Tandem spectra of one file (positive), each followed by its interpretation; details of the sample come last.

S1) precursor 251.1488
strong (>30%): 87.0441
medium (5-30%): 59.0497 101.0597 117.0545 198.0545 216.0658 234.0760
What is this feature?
C11H23O6+; most likely C11H22O6 as [M+H]+. No structure assigned. (p = 0.88). RT = 2.5 min.
Peak assignments: 117.0545 C5H9O3+; 101.0597 C5H9O2+; 87.0441 C4H7O2+; 59.0497 C3H7O+

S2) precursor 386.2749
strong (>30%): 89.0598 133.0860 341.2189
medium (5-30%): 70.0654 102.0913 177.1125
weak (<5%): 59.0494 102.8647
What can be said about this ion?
Tentative composition C17H40NO8+. (p = 0.54). RT = 2.5 min.
Peak assignments: 177.1125 C8H17O4+; 133.0860 C6H13O3+; 89.0598 C4H9O2+; 59.0494 C3H7O+
Structure candidates for C17H36O8 [M+NH4]+, most likely first: CC(C)OCCOCCOCCOCCOCCOCCOCCO (0.34); none of these (0.66)

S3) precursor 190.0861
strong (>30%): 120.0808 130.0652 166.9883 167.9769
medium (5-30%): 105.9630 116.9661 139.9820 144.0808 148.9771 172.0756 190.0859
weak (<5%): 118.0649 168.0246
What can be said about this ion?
[M+H-H2O]+ of C11H13NO3; best candidate, uncertain: N-acetylphenylalanine, CC(=O)NC(Cc1ccccc1)C(=O)O. (p = 0.56). RT = 2.6 min.
Peak assignments: 190.0859 C11H12NO2+ precursor; 172.0756 C11H10NO+; 144.0808 C10H10N+; 130.0652 C9H8N+; 120.0808 C8H10N+; 118.0649 C8H8N+
Structure candidates, most likely first: N-acetylphenylalanine, CC(=O)NC(Cc1ccccc1)C(=O)O as [M+H-H2O]+ (0.56); 4-benzyl-2-methyl-4H-1,3-oxazol-5-one, CC1=NC(Cc2ccccc2)C(=O)O1 as [M+H]+ (0.07); none of these (0.37)

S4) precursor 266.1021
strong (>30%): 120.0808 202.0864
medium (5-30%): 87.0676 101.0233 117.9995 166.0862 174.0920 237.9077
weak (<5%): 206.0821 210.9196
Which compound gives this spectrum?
Likely N-succinyl-phenylalanine, O=C(O)CCC(=O)NC(Cc1ccccc1)C(=O)O (C13H15NO5, [M+H]+). Class: Carboxylic acids and derivatives. (p = 0.74). RT = 2.7 min.
Peak assignments: 206.0821 C11H12NO3+ (*CC(=O)NC(Cc1ccccc1)C(=O)O); 202.0864 C12H12NO2+; 174.0920 C11H12NO+; 166.0862 C9H12NO2+ (*NC(Cc1ccccc1)C(=O)O); 120.0808 C8H10N+ phenylalanine immonium; 101.0233 C4H5O3+ (*C(=O)CCC(=O)O)
Structure candidates for C13H15NO5 [M+H]+, most likely first: N-succinyl-phenylalanine, O=C(O)CCC(=O)NC(Cc1ccccc1)C(=O)O (0.74); none of these (0.26)

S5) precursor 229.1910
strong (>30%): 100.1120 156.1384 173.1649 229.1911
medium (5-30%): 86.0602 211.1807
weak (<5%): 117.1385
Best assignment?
Likely N-[6-(propanoylamino)hexyl]propanamide, CCC(=O)NCCCCCCNC(=O)CC (C12H24N2O2, [M+H]+). Class: Carboxylic acids and derivatives. (p = 0.74). RT = 2.7 min.
Peak assignments: 229.1911 C12H25N2O2+ precursor; 211.1807 C12H23N2O+; 173.1649 C9H21N2O+ (*NCCCCCCNC(=O)CC); 156.1384 C9H18NO+ (*CCCCCCNC(=O)CC); 117.1385 C6H17N2+; 100.1120 C6H14N+; 86.0602 C4H8NO+ (*CNC(=O)CC)
Structure candidates for C12H24N2O2 [M+H]+, most likely first: N-[6-(propanoylamino)hexyl]propanamide, CCC(=O)NCCCCCCNC(=O)CC (0.74); none of these (0.26)

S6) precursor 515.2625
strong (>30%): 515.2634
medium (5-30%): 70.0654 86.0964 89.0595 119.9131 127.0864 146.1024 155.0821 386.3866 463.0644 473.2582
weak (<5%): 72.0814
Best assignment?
[M+Na]+ of C28H36N4O4; a weak lead is O=C1C2c3cc(ccc3OC2c2ccc(O)cc2)C2CC(O)=NCCCN1CCCCNCCCN2 or something close to it. Another ion of the same compound would help confirm this. (p = 0.50). RT = 2.7 min.
Peak assignments: 515.2634 C28H36N4NaO4+ precursor; 155.0821 C7H11N2O2+; 127.0864 C6H11N2O+; 86.0964 C5H12N+; 72.0814 C4H10N+; 70.0654 C4H8N+

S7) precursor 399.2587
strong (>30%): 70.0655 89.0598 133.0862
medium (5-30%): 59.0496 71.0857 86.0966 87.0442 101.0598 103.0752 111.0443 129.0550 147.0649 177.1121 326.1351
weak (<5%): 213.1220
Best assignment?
Low-mass fragments fit 133.0862 C6H13O3+, 129.0550 C6H9O3+, 111.0443 C6H7O2+, 103.0752 C5H11O2+, 101.0598 C5H9O2+, 89.0598 C4H9O2+, 87.0442 C4H7O2+, 86.0966 C5H12N+, 71.0857 C5H11+, 70.0655 C4H8N+, 59.0496 C3H7O+. RT = 3.0 min

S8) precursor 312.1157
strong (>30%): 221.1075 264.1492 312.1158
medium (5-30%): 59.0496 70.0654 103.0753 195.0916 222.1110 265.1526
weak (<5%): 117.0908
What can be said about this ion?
Likely 6-piperazin-1-ylbenzo[b][1,4]benzothiazepine 11-oxide, O=S1c2ccccc2N=C(N2CCNCC2)c2ccccc21 (C17H17N3OS, [M+H]+). Class: Benzothiazepines. (p = 0.75). RT = 3.1 min.
Peak assignments: 312.1158 C17H18N3OS+ precursor; 264.1492 C17H18N3+; 221.1075 C15H13N2+; 195.0916 C13H11N2+; 70.0654 C4H8N+; 59.0496 C3H7O+
Structure candidates for C17H17N3OS [M+H]+, most likely first: 6-piperazin-1-ylbenzo[b][1,4]benzothiazepine 11-oxide, O=S1c2ccccc2N=C(N2CCNCC2)c2ccccc21 (0.75); none of these (0.25)

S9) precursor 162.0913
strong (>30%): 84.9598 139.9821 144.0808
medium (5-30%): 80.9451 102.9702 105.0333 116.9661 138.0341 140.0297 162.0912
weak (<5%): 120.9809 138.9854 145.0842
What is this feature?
Likely Indole-3-ethanol, OCCc1c[nH]c2ccccc12 (C10H11NO, [M+H]+). RT = 3.1 min

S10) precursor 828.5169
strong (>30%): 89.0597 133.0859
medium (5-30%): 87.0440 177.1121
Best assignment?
[M+NH4]+ of C36H74O19; best candidate, uncertain: OCCOCCOCCOCCOCCOCCOCCOCCOCCOCCOCCOCCOCCOCCOCCOCCOCCOCCO. Class: Organooxygen compounds. (p = 0.69). RT = 3.4 min.
Peak assignments: 177.1121 C8H17O4+; 133.0859 C6H13O3+; 89.0597 C4H9O2+; 87.0440 C4H7O2+
Structure candidates for C36H74O19 [M+NH4]+, most likely first: OCCOCCOCCOCCOCCOCCOCCOCCOCCOCCOCCOCCOCCOCCOCCOCCOCCOCCO (0.69); none of these (0.31)

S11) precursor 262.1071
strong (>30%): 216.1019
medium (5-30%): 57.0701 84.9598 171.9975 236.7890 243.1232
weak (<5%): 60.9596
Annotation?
Tentative composition C14H16NO4+. (p = 0.86). RT = 3.4 min.
Peak assignments: 216.1019 C13H14NO2+; 57.0701 C4H9+

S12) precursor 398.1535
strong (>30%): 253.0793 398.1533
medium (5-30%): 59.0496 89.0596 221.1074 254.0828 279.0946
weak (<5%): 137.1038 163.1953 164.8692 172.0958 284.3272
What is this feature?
Likely O=C(O)COCCN1CCN(C2=Nc3ccccc3Sc3ccccc32)CC1 (C21H23N3O3S, [M+H]+). Class: Benzothiazepines. (p = 0.72). RT = 3.6 min.
Peak assignments: 398.1533 C21H24N3O3S+ precursor; 279.0946 C17H15N2S+; 253.0793 C15H13N2S+; 221.1074 C15H13N2+; 59.0496 C3H7O+
Structure candidates for C21H23N3O3S [M+H]+, most likely first: O=C(O)COCCN1CCN(C2=Nc3ccccc3Sc3ccccc32)CC1 (0.72); none of these (0.28)

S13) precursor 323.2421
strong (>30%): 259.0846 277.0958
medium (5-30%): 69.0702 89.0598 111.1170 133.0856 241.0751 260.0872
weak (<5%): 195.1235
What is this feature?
Low-mass fragments fit 133.0856 C6H13O3+, 111.1170 C8H15+, 89.0598 C4H9O2+, 69.0702 C5H9+. RT = 3.7 min

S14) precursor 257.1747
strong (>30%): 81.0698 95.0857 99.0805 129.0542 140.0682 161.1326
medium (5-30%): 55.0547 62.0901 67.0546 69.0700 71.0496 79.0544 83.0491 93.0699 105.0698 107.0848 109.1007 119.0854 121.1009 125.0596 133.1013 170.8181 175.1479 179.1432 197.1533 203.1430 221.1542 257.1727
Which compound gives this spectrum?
Ion formula C14H25O4+; adduct and structure open. (p = 1.00). RT = 3.9 min.
Peak assignments: 257.1727 C14H25O4+ precursor; 221.1542 C14H21O2+; 203.1430 C14H19O+; 197.1533 C12H21O2+; 179.1432 C12H19O+; 175.1479 C13H19+; 161.1326 C12H17+; 133.1013 C10H13+; 129.0542 C6H9O3+; 125.0596 C7H9O2+; 121.1009 C9H13+; 119.0854 C9H11+; 109.1007 C8H13+; 107.0848 C8H11+; 105.0698 C8H9+; 99.0805 C6H11O+; 95.0857 C7H11+; 93.0699 C7H9+; 83.0491 C5H7O+; 81.0698 C6H9+; 79.0544 C6H7+; 71.0496 C4H7O+; 69.0700 C5H9+; 67.0546 C5H7+; 55.0547 C4H7+

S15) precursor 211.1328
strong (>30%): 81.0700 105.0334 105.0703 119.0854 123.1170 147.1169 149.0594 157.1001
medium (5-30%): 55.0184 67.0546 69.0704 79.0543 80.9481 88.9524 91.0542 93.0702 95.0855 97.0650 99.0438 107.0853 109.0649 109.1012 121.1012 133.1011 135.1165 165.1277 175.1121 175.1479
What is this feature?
A weak lead: FA 12:2;O2, C12H20O4, [M+H-H2O]+. (p = 0.57). RT = 4.0 min.
Peak assignments: 175.1121 C12H15O+; 165.1277 C11H17O+; 149.0594 C9H9O2+; 147.1169 C11H15+; 135.1165 C10H15+; 133.1011 C10H13+; 123.1170 C9H15+; 121.1012 C9H13+; 119.0854 C9H11+; 109.1012 C8H13+; 109.0649 C7H9O+; 107.0853 C8H11+; 105.0703 C8H9+; 105.0334 C7H5O+; 99.0438 C5H7O2+; 97.0650 C6H9O+; 95.0855 C7H11+; 93.0702 C7H9+; 91.0542 C7H7+; 81.0700 C6H9+; 79.0543 C6H7+; 69.0704 C5H9+; 67.0546 C5H7+; 55.0184 C3H3O+

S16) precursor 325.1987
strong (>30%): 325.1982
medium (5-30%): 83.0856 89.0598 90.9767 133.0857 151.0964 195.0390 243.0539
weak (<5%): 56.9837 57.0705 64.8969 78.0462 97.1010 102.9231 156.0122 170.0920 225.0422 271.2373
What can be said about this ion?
Low-mass fragments fit 170.0920 C7H12N3O2+, 133.0857 C6H13O3+, 97.1010 C7H13+, 89.0598 C4H9O2+, 83.0856 C6H11+, 57.0705 C4H9+. RT = 4.1 min

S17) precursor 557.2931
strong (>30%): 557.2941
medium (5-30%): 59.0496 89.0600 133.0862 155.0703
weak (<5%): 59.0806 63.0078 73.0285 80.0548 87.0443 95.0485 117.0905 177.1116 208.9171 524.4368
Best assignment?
[M+Na]+ of C26H46O11; best candidate, uncertain: OCCOCCOCCOCCOCCOCCOCCOCCOCCOCCOc1ccccc1. Class: Phenol ethers. Another ion of the same compound would help confirm this. (p = 0.70). RT = 4.2 min.
Peak assignments: 557.2941 C26H46NaO11+ precursor; 177.1116 C8H17O4+; 155.0703 C8H11O3+; 133.0862 C6H13O3+; 117.0905 C6H13O2+; 95.0485 C6H7O+; 89.0600 C4H9O2+; 87.0443 C4H7O2+; 73.0285 C3H5O2+; 63.0078 CH3O3+; 59.0496 C3H7O+

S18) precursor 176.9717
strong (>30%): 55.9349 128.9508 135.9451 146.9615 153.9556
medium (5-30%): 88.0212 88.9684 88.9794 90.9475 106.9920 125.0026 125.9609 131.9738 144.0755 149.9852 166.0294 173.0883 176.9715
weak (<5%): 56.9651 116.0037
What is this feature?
Likely inorganic or metal-containing ion. (p = 0.80). RT = 4.2 min

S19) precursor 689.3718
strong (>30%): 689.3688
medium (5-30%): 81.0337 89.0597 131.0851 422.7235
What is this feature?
[M+Na]+ of C32H58O14; best candidate, uncertain: OCCOCCOCCOCCOCCOCCOCCOCCOCCOCCOCCOCCOCCOc1ccccc1. Class: Phenol ethers. Another ion of the same compound would help confirm this. (p = 0.66). RT = 4.3 min.
Peak assignments: 689.3688 C32H58NaO14+ precursor; 131.0851 C10H11+; 89.0597 C4H9O2+; 81.0337 C5H5O+

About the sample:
Species: Homo sapiens
Mass spectrometer: Q Exactive
Study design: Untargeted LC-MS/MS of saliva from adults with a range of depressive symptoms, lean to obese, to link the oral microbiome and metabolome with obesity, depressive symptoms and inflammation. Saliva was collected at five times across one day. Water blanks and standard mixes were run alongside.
Sample: material: saliva; extract: 80% methanol; time: waking
Dataset: SEED - Saliva Dataset
